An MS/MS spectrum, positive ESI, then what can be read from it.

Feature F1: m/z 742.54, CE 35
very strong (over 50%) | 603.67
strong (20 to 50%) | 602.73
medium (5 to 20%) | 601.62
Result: Ion formula C41H77NO8P+; adduct and structure open. This scan alone may not settle the call. Retention 90.1 min.

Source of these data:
Listed for the study as a whole: food metagenome, blank sample
Instrument: LTQ-FT (Thermo Fisher Scientific)
Sample: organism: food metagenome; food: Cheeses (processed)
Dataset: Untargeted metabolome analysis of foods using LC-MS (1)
